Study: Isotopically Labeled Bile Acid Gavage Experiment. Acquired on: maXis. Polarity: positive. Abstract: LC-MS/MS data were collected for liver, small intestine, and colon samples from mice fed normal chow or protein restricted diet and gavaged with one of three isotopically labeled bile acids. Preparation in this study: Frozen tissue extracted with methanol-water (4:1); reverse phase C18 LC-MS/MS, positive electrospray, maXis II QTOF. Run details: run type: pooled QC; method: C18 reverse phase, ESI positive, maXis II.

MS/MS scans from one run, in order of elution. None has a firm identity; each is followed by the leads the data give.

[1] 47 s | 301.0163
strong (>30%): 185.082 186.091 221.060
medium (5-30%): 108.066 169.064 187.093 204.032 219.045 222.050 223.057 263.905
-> Losses from the precursor: SO3 to 221.060.

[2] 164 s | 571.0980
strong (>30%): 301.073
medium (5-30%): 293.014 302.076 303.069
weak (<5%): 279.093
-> Formula candidates: C29H19N2O11+, score 0.12.

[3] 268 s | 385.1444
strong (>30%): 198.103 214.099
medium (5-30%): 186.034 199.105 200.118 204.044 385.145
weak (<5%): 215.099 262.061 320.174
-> Likely formula C18H20N6O2S ([M+H]+, ion C18H21N6O2S+).

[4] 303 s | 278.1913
strong (>30%): 91.055 [C7H7+] 105.070 [C8H9+] 117.070 [C9H9+] 155.086 [C12H11+] 178.079 179.086 [C14H11+ loss of C6H13N] 191.085 [C15H11+ loss of C5H13N] 203.087 205.101 [C16H13+ loss of C4H11N] 218.108 233.133 [C18H17+ loss of C2H7N] 278.192 [precursor]
medium (5-30%): 79.055 [C6H7+] 99.989 106.071 118.075 129.071 141.075 153.068 190.076 192.093 193.102 [C15H13+ loss of C5H11N] 201.049 204.093 [C16H12+•] 217.104 219.060 234.136
-> Ion formula C20H24N+; adduct and structure open. Likely class: Dibenzocycloheptenes. Estimated probability 1.00.

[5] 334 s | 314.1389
strong (>30%): 268.098 [C16H14NO3+ loss of C2H6O] 269.100
medium (5-30%): 184.112 [C13H14N+] 212.107 [C14H14NO+] 286.108 [C16H16NO4+ loss of C2H4]
weak (<5%): 270.103
-> Likely Coumarin 314, CCOC(=O)c1cc2cc3c4c(c2oc1=O)CCCN4CCC3 (C18H19NO4, [M+H]+). Likely class: Coumarins and derivatives. Estimated probability 0.87.
Candidates for C18H19NO4 [M+H]+, with the chance of each: Coumarin 314, CCOC(=O)c1cc2cc3c4c(c2oc1=O)CCCN4CCC3 (87%) | other (13%)

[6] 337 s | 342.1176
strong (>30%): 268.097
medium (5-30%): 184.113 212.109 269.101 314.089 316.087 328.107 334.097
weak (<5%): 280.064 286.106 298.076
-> Reads as metal adduct ion. Estimated probability 0.51.

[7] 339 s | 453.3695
strong (>30%): 210.186 [C13H24NO+]
medium (5-30%): 211.189 227.212 [C13H27N2O+] 228.212 418.330 [C26H44NO3+ loss of H2O + NH3]
weak (<5%): 417.348 [C26H45N2O2+ loss of 2 H2O]
-> Tentative composition C26H49N2O4+. Estimated probability 0.85.

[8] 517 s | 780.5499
strong (>30%): 184.073
medium (5-30%): 146.983 [C2H5NaO4P+] 599.501 [C37H68NaO4+] 723.492 [C39H73NaO8P+ loss of C3H7N] 780.548 [precursor]
weak (<5%): 597.486
-> Tentative composition C42H80NNaO8P+. Likely class: Glycerophospholipids. Estimated probability 0.62.

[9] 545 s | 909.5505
strong (>30%): 283.019 [C6H13NaO9P+]
medium (5-30%): 158.963 200.953 226.951 284.023 305.981 341.305 [C21H41O3+] 430.912 627.533 628.536 649.518 650.527 651.533 909.549 [precursor]
weak (<5%): 782.569 906.501
-> Likely formula C47H83O13P ([M+Na]+, ion C47H83NaO13P+). Likely class: Glycerophospholipids. This scan alone may not settle the call. Estimated probability 0.76.

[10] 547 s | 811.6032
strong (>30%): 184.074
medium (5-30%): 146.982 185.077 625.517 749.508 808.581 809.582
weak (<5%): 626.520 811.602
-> Likely the lipid PC 38:4 (C46H84NO8P, [M+H]+). The selected precursor is its M+1 isotope peak. Estimated probability 0.86.

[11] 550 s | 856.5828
strong (>30%): 146.982 [C2H5NaO4P+] 673.518 674.522 797.511 [C45H75NaO8P+ loss of C3H9N] 798.515 [C45H76NaO8P+•] 856.582 [precursor]
medium (5-30%): 86.098 158.966 184.075 200.952 226.952 310.925 378.916 446.901 651.535 653.552 675.527 799.513
weak (<5%): 430.918 469.276 488.898 513.248 514.248 514.885 652.531 676.528 854.564
-> Tentatively the lipid PC 40:6 (C48H84NO8P, [M+Na]+). Estimated probability 0.54.

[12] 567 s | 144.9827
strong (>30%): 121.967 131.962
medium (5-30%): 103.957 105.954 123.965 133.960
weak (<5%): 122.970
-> Reads as inorganic or metal-containing ion. Estimated probability 0.80.

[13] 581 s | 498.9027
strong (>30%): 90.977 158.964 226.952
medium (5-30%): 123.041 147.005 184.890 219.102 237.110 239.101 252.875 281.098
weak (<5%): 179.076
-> Likely salt cluster ion: C7H3O10F6Na6+. Estimated probability 0.96.

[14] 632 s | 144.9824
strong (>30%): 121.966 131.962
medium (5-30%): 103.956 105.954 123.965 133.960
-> Reads as inorganic or metal-containing ion. Estimated probability 0.80.

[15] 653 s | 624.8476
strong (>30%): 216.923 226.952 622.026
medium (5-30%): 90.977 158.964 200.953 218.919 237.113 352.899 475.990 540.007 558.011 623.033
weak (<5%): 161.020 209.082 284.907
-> Reads as inorganic or metal-containing ion. This scan alone may not settle the call. Estimated probability 0.78.
